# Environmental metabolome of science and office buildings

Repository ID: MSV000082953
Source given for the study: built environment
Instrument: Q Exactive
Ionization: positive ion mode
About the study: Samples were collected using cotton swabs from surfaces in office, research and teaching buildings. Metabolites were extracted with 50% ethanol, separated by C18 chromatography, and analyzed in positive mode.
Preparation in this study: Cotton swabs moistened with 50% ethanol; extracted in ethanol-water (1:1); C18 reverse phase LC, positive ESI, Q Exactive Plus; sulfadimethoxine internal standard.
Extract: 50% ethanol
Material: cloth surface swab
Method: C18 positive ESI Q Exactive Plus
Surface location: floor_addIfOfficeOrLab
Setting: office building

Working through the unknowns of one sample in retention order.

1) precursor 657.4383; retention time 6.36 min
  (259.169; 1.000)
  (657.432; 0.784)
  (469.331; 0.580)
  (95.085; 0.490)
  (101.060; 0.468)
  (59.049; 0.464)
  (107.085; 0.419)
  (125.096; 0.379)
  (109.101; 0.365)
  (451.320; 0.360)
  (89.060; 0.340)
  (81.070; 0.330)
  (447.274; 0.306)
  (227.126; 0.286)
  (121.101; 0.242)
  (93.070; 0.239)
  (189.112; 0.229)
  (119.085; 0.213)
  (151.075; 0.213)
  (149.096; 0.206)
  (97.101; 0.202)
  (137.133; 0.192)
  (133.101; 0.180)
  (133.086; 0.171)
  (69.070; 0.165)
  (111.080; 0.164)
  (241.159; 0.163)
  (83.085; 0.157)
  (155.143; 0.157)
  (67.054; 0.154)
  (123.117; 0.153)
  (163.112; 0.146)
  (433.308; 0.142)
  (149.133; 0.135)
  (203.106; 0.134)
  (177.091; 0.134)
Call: Low-mass fragments fit 155.143 C10H19O+, 149.133 C11H17+, 149.096 C10H13O+, 137.133 C10H17+, 133.101 C10H13+, 133.086 C6H13O3+, 125.096 C8H13O+, 123.117 C9H15+, 121.101 C9H13+, 119.085 C9H11+, 111.080 C7H11O+, 109.101 C8H13+, 107.085 C8H11+, 101.060 C5H9O2+, 97.101 C7H13+, 95.085 C7H11+, 93.070 C7H9+, 89.060 C4H9O2+, 83.085 C6H11+, 81.070 C6H9+, 69.070 C5H9+, 67.054 C5H7+, 59.049 C3H7O+. Formula: undetermined. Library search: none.

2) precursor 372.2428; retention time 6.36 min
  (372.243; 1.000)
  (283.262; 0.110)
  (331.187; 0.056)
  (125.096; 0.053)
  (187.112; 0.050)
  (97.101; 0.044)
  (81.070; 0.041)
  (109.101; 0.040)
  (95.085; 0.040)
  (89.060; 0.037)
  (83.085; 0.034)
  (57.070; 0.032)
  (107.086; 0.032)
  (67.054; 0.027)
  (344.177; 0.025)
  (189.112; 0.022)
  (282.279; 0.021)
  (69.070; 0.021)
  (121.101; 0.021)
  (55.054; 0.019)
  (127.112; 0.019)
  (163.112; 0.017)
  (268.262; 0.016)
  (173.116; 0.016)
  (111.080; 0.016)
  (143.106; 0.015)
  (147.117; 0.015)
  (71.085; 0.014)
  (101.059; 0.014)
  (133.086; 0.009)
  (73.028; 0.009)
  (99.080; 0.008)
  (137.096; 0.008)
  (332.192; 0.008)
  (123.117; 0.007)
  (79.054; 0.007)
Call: Low-mass fragments fit 163.112 C11H15O+, 147.117 C11H15+, 143.106 C8H15O2+, 137.096 C9H13O+, 133.086 C6H13O3+, 127.112 C8H15O+, 125.096 C8H13O+, 123.117 C9H15+, 121.101 C9H13+, 111.080 C7H11O+, 109.101 C8H13+, 107.086 C8H11+, 101.059 C5H9O2+, 99.080 C6H11O+, 97.101 C7H13+, 95.085 C7H11+, 89.060 C4H9O2+, 83.085 C6H11+, 81.070 C6H9+, 79.054 C6H7+, 73.028 C3H5O2+, 71.085 C5H11+, 69.070 C5H9+, 67.054 C5H7+, 57.070 C4H9+, 55.054 C4H7+. Formula: undetermined. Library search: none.

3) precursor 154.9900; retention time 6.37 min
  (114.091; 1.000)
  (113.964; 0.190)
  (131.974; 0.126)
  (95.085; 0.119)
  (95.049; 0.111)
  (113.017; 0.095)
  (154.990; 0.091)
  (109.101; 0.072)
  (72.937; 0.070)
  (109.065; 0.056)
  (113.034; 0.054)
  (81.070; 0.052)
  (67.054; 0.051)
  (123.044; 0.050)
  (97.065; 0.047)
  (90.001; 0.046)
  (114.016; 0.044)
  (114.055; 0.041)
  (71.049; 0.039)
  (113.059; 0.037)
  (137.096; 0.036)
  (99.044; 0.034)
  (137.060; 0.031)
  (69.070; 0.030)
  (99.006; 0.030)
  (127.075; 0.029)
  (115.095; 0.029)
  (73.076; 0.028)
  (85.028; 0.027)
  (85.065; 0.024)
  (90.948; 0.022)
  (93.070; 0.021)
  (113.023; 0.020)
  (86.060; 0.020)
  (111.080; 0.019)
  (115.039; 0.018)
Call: Formula: undetermined. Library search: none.

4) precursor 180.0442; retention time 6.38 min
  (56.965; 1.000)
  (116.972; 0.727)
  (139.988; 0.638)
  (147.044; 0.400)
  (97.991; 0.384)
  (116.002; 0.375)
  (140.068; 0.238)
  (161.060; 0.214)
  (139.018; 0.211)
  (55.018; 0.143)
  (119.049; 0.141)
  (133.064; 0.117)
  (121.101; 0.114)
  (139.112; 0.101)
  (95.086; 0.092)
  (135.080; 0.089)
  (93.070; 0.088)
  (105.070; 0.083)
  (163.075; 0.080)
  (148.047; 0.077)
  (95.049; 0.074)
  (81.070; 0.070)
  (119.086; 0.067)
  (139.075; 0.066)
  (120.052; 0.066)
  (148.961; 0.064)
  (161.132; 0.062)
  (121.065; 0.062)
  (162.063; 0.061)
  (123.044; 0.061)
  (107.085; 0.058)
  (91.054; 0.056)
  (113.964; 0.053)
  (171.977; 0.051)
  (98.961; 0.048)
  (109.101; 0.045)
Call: Low-mass fragments fit 105.070 C8H9+, 55.018 C3H3O+. Formula: undetermined. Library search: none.

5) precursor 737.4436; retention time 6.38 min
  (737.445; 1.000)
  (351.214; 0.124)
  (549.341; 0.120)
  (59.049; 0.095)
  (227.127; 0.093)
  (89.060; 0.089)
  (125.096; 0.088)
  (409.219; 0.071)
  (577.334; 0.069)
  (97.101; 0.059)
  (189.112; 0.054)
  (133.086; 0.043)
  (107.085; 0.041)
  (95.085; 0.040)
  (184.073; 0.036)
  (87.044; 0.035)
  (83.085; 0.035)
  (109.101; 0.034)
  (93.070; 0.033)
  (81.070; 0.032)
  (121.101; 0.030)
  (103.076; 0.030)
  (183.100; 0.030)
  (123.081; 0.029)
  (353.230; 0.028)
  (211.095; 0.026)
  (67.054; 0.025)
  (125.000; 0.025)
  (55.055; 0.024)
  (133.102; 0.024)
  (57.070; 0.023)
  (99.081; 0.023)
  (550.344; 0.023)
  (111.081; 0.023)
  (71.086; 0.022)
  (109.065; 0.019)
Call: Low-mass fragments fit 133.086 C6H13O3+, 125.096 C8H13O+, 123.081 C8H11O+, 121.101 C9H13+, 111.081 C7H11O+, 109.101 C8H13+, 109.065 C7H9O+, 107.085 C8H11+, 99.081 C6H11O+, 97.101 C7H13+, 95.085 C7H11+, 93.070 C7H9+, 89.060 C4H9O2+, 87.044 C4H7O2+, 83.085 C6H11+, 81.070 C6H9+, 71.086 C5H11+, 67.054 C5H7+, 59.049 C3H7O+, 57.070 C4H9+. Ranked ion formulas (unconfirmed): C38H66NaO12+ (score 0.31, explains 100%). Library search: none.

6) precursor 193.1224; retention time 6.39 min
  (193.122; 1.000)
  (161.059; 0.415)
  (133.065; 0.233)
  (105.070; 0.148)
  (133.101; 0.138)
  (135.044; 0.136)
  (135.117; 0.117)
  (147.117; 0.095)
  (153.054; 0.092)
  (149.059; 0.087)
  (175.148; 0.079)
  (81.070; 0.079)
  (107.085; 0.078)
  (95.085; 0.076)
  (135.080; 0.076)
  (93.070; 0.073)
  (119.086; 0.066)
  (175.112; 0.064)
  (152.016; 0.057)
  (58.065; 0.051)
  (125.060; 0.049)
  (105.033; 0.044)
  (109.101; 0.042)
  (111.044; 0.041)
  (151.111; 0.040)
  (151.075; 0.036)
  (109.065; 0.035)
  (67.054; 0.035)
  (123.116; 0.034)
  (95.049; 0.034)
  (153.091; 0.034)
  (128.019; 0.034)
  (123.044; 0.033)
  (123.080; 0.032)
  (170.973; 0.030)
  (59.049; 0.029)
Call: Composition C12H17O2+; not identified further. (p = 1.00).
Annotated peaks: 193.122 = C12H17O2+ (precursor); 175.112 = C12H15O+ loss of H2O; 153.091 = C9H13O2+ loss of C3H4; 151.111 = C10H15O+ loss of C2H2O; 151.075 = C9H11O2+ loss of C3H6; 149.059 = C9H9O2+ loss of C3H8; 147.117 = C11H15+ loss of CH2O2; 135.117 = C10H15+ loss of C2H2O2; 135.080 = C9H11O+ loss of C3H6O; 135.044 = C8H7O2+ loss of C4H10; 133.101 = C10H13+ loss of C2H4O2; 133.065 = C9H9O+ loss of C3H8O; 125.060 = C7H9O2+ loss of C5H8; 123.116 = C9H15+ loss of C3H2O2; 123.080 = C8H11O+ loss of C4H6O; 123.044 = C7H7O2+ loss of C5H10; 119.086 = C9H11+ loss of C3H6O2; 111.044 = C6H7O2+ loss of C6H10; 109.101 = C8H13+ loss of C4H4O2; 109.065 = C7H9O+ loss of C5H8O; 107.085 = C8H11+ loss of C4H6O2; 105.070 = C8H9+ loss of C4H8O2; 105.033 = C7H5O+ loss of C5H12O; 95.085 = C7H11+ loss of C5H6O2; 95.049 = C6H7O+ loss of C6H10O; 93.070 = C7H9+; 81.070 = C6H9+; 67.054 = C5H7+; 59.049 = C3H7O+

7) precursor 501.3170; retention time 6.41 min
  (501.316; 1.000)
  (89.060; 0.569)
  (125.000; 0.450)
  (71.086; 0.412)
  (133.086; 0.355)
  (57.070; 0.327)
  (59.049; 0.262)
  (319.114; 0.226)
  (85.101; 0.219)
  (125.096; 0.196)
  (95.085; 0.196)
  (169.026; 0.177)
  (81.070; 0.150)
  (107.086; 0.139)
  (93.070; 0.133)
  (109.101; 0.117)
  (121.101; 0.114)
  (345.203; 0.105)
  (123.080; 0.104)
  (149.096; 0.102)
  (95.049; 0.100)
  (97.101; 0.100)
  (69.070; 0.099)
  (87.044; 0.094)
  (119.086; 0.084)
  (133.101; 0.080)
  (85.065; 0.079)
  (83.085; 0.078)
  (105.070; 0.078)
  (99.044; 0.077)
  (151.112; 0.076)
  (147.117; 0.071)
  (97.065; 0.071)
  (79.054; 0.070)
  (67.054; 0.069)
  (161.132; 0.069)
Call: Likely formula C23H49O9P ([M+H]+, ion C23H50O9P+). A better scan would help confirm this. (p = 0.84).
Annotated peaks: 501.316 = C23H50O9P+ (precursor); 345.203 = C14H34O7P+; 319.114 = C10H24O9P+; 169.026 = C4H10O5P+; 161.132 = C12H17+; 151.112 = C10H15O+; 149.096 = C10H13O+; 147.117 = C11H15+; 133.101 = C10H13+; 133.086 = C6H13O3+; 125.096 = C8H13O+; 125.000 = C2H6O4P+; 123.080 = C8H11O+; 121.101 = C9H13+; 119.086 = C9H11+; 109.101 = C8H13+; 107.086 = C8H11+; 105.070 = C8H9+; 99.044 = C5H7O2+; 97.101 = C7H13+; 97.065 = C6H9O+; 95.085 = C7H11+; 95.049 = C6H7O+; 93.070 = C7H9+; 89.060 = C4H9O2+; 87.044 = C4H7O2+; 85.101 = C6H13+; 85.065 = C5H9O+; 83.085 = C6H11+; 81.070 = C6H9+; 79.054 = C6H7+; 71.086 = C5H11+; 69.070 = C5H9+; 67.054 = C5H7+; 59.049 = C3H7O+; 57.070 = C4H9+
Ranked candidates for C23H49O9P [M+H]+: 0.17 CCCCCCCCCCCCCOCCOCCOCCOCCOCCOP(=O)(O)O; 0.83 other

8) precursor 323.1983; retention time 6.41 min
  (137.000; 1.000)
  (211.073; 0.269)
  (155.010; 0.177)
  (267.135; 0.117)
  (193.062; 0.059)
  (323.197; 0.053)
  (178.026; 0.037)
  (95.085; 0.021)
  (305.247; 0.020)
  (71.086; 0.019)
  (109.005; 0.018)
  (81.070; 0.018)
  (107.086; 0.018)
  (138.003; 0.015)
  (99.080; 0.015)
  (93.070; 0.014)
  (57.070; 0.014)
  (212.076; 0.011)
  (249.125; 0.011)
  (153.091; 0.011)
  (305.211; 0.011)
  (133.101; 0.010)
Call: [M+H]+ of C15H31O5P, probably butyl 3-dibutoxyphosphorylpropanoate, CCCCOC(=O)CCP(=O)(OCCCC)OCCCC. Likely class: Organic phosphonic acids and derivatives. (p = 0.73).
Annotated peaks: 323.197 = C15H32O5P+ (precursor); 267.135 = C11H24O5P+ loss of C4H8; 211.073 = C7H16O5P+; 193.062 = C7H14O4P+; 155.010 = C3H8O5P+; 137.000 = C3H6O4P+
Ranked candidates for C15H31O5P [M+H]+: 0.73 butyl 3-dibutoxyphosphorylpropanoate, CCCCOC(=O)CCP(=O)(OCCCC)OCCCC; 0.27 other

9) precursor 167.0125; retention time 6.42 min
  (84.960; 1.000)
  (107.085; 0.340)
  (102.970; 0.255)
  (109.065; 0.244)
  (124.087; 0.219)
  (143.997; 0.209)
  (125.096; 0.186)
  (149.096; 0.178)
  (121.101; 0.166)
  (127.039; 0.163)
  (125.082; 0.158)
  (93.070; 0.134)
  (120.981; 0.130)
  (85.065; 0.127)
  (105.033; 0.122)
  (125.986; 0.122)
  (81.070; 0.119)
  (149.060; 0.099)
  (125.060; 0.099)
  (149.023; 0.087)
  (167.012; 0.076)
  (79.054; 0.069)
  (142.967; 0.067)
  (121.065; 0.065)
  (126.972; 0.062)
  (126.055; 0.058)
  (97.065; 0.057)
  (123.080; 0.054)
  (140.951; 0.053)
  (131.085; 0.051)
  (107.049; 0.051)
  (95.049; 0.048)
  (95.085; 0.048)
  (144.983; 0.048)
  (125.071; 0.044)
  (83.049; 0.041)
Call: Likely calcium adduct ion: CaC5H7N2O2+. (p = 0.54)

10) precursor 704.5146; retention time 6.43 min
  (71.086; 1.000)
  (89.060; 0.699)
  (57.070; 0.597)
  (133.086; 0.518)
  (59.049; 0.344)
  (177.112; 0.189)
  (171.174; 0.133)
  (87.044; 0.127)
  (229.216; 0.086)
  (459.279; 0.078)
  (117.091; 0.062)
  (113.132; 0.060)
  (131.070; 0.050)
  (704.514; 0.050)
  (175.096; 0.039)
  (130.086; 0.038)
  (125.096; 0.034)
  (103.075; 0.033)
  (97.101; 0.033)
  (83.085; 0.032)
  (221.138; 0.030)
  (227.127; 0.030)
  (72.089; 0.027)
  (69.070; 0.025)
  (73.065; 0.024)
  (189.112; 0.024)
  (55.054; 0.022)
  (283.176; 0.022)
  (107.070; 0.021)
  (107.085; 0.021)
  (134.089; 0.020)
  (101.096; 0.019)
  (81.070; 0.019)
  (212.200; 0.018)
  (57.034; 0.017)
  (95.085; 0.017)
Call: Likely formula C34H70O13 ([M+NH4]+, ion C34H74NO13+). Likely class: Organooxygen compounds. (p = 0.83).
Annotated peaks: 704.514 = C34H74NO13+ (precursor); 459.279 = C20H43O11+; 229.216 = C14H29O2+; 177.112 = C8H17O4+; 171.174 = C11H23O+; 133.086 = C6H13O3+; 131.070 = C6H11O3+; 117.091 = C6H13O2+; 113.132 = C8H17+; 89.060 = C4H9O2+; 87.044 = C4H7O2+; 71.086 = C5H11+; 59.049 = C3H7O+; 57.070 = C4H9+
Ranked candidates for C34H70O13 [M+NH4]+: 0.21 CCCCCCCCOCC(C)OCC(C)OCCOCCOCCOCCOCCOCCOCCOCCOCCOCCO (in silico); 0.79 other

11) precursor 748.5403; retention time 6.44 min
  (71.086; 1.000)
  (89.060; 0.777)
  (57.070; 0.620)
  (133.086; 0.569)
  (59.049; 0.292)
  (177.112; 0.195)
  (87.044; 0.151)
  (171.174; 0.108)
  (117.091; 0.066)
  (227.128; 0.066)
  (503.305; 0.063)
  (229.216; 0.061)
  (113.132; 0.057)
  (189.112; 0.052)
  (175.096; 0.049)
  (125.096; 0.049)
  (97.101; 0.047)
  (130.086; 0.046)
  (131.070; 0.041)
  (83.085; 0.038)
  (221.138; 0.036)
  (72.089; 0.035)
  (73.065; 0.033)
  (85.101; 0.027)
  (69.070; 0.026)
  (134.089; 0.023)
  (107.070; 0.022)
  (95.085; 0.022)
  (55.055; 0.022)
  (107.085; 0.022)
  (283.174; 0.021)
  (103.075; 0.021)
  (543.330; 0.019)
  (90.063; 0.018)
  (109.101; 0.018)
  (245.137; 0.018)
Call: [M+NH4]+ of C36H74O14; a weak lead is CCCCCCCCCCOCCOCCOCCOCCOCCOCCOCCOCCOCCOCCOCCOCCOCCO or something close to it. (p = 0.51).
Annotated peaks: 503.305 = C22H47O12+; 229.216 = C14H29O2+; 227.128 = C12H19O4+; 189.112 = C9H17O4+; 177.112 = C8H17O4+; 175.096 = C8H15O4+; 171.174 = C11H23O+; 133.086 = C6H13O3+; 131.070 = C6H11O3+; 125.096 = C8H13O+; 117.091 = C6H13O2+; 113.132 = C8H17+; 97.101 = C7H13+; 89.060 = C4H9O2+; 87.044 = C4H7O2+; 71.086 = C5H11+; 59.049 = C3H7O+; 57.070 = C4H9+
Ranked candidates for C36H74O14 [M+NH4]+: 0.38 CCCCCCCCCCOCCOCCOCCOCCOCCOCCOCCOCCOCCOCCOCCOCCOCCO; 0.62 other

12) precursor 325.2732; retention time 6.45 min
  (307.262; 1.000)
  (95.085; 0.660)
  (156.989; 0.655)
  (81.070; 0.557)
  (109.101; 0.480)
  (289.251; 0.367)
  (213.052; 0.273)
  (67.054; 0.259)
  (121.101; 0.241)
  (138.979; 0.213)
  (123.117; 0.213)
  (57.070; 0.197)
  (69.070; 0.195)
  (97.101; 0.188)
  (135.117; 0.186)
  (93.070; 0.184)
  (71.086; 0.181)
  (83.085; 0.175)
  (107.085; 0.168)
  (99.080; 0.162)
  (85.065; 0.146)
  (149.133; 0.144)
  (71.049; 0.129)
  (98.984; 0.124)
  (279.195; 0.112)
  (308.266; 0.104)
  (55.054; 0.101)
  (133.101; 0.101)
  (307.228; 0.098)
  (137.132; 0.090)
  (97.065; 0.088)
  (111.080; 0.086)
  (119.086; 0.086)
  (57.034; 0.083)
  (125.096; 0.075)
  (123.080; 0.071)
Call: Likely formula C20H36O3 ([M+H]+, ion C20H37O3+). (p = 0.75).
Annotated peaks: 307.262 = C20H35O2+ loss of H2O; 289.251 = C20H33O+ loss of 2 H2O; 149.133 = C11H17+; 137.132 = C10H17+; 135.117 = C10H15+; 133.101 = C10H13+; 125.096 = C8H13O+; 123.117 = C9H15+; 123.080 = C8H11O+; 121.101 = C9H13+; 119.086 = C9H11+; 111.080 = C7H11O+; 109.101 = C8H13+; 107.085 = C8H11+; 99.080 = C6H11O+; 97.101 = C7H13+; 97.065 = C6H9O+; 95.085 = C7H11+; 93.070 = C7H9+; 85.065 = C5H9O+; 83.085 = C6H11+; 81.070 = C6H9+; 71.086 = C5H11+; 71.049 = C4H7O+; 69.070 = C5H9+; 67.054 = C5H7+; 57.070 = C4H9+; 57.034 = C3H5O+; 55.054 = C4H7+

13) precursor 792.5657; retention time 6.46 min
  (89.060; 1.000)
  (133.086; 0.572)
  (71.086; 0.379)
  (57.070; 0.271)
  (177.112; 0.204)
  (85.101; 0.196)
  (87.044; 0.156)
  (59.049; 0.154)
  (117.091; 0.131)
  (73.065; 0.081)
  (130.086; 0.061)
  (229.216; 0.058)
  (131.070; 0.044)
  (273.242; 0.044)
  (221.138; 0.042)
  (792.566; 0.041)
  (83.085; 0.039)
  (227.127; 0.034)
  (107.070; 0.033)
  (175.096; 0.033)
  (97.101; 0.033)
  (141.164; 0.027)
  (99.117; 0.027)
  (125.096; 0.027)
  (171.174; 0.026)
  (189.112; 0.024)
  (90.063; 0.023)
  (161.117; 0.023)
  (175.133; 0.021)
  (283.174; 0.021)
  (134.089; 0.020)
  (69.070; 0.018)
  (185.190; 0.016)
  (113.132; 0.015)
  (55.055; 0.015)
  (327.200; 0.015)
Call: [M+NH4]+ of C38H78O15; a weak lead is CCCCCCCCCCOCCOCCOCCOCCOCCOCCOCCOCCOCCOCCOCCOCCOCCOCCO or something close to it. Likely class: Organooxygen compounds. (p = 0.70).
Annotated peaks: 792.566 = C38H82NO15+ (precursor); 273.242 = C16H33O3+; 229.216 = C14H29O2+; 221.138 = C10H21O5+; 177.112 = C8H17O4+; 133.086 = C6H13O3+; 131.070 = C6H11O3+; 117.091 = C6H13O2+; 89.060 = C4H9O2+; 87.044 = C4H7O2+; 85.101 = C6H13+; 73.065 = C4H9O+; 71.086 = C5H11+; 59.049 = C3H7O+; 57.070 = C4H9+
Ranked candidates for C38H78O15 [M+NH4]+: 0.70 CCCCCCCCCCOCCOCCOCCOCCOCCOCCOCCOCCOCCOCCOCCOCCOCCOCCO; 0.30 other

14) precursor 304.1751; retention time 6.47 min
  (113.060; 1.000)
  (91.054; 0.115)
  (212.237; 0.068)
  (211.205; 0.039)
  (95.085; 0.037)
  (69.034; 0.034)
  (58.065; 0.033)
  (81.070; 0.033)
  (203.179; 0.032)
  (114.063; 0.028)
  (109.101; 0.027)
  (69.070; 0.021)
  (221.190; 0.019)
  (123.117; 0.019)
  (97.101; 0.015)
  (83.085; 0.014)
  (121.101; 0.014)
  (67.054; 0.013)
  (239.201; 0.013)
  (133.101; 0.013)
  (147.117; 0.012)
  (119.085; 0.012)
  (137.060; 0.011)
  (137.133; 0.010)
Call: [M+NH4]+ of C14H22O6; a weak lead is C=C(C)C(=O)OCCOCCOCCOC(=O)C(=C)C or something close to it. (p = 0.52).
Annotated peaks: 113.060 = C6H9O2+; 91.054 = C7H7+
Ranked candidates for C14H22O6 [M+NH4]+: 0.46 C=C(C)C(=O)OCCOCCOCCOC(=O)C(=C)C; 0.54 other

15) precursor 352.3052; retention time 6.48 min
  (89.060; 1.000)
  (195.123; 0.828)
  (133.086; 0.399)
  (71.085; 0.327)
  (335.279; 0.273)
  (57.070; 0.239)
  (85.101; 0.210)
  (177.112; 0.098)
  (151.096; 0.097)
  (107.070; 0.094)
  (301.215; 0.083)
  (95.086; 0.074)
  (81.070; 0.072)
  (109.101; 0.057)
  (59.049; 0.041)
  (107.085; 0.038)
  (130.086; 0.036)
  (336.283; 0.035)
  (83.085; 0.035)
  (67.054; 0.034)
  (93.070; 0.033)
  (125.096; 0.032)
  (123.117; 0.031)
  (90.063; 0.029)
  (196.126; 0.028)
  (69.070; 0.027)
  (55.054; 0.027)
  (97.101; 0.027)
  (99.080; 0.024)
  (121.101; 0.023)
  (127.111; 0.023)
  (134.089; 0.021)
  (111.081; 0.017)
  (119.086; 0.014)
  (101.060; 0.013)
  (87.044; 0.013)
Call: [M+NH4]+ of C18H38O5; a weak lead is 2-[2-[2-(2-decoxyethoxy)ethoxy]ethoxy]ethanol, CCCCCCCCCCOCCOCCOCCOCCO or something close to it. Likely class: Organooxygen compounds. (p = 0.56).
Annotated peaks: 335.279 = C18H39O5+ loss of NH3; 195.123 = C8H19O5+; 151.096 = C6H15O4+; 109.101 = C8H13+; 107.070 = C4H11O3+; 95.086 = C7H11+; 85.101 = C6H13+; 81.070 = C6H9+; 71.085 = C5H11+; 59.049 = C3H7O+; 57.070 = C4H9+
Ranked candidates for C18H38O5 [M+NH4]+: 0.56 2-[2-[2-(2-decoxyethoxy)ethoxy]ethoxy]ethanol, CCCCCCCCCCOCCOCCOCCOCCO; 0.08 2-[2-[2-[2-(8-methylnonoxy)ethoxy]ethoxy]ethoxy]ethanol, CC(C)CCCCCCCOCCOCCOCCOCCO; 0.36 other

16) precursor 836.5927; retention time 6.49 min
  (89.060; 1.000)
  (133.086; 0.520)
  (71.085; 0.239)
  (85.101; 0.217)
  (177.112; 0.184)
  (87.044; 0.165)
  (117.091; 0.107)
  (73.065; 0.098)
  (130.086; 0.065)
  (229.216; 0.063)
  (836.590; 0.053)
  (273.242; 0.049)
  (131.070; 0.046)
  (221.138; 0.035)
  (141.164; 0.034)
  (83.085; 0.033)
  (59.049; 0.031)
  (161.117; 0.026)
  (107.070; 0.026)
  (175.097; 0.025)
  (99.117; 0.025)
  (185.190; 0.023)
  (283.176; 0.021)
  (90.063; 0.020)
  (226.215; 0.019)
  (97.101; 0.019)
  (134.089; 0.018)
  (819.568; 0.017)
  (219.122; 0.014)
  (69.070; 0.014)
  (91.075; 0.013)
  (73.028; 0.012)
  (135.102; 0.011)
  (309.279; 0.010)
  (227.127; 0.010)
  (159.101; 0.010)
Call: [M+NH4]+ of C40H82O16; a weak lead is CCCCCCCCCCOCCOCCOCCOCCOCCOCCOCCOCCOCCOCCOCCOCCOCCOCCOCCO or something close to it. (p = 0.51).
Annotated peaks: 836.590 = C40H86NO16+ (precursor); 273.242 = C16H33O3+; 229.216 = C14H29O2+; 177.112 = C8H17O4+; 133.086 = C6H13O3+; 131.070 = C6H11O3+; 117.091 = C6H13O2+; 89.060 = C4H9O2+; 87.044 = C4H7O2+; 85.101 = C6H13+; 73.065 = C4H9O+; 71.085 = C5H11+
Ranked candidates for C40H82O16 [M+NH4]+: 0.29 CCCCCCCCCCOCCOCCOCCOCCOCCOCCOCCOCCOCCOCCOCCOCCOCCOCCOCCO; 0.71 other
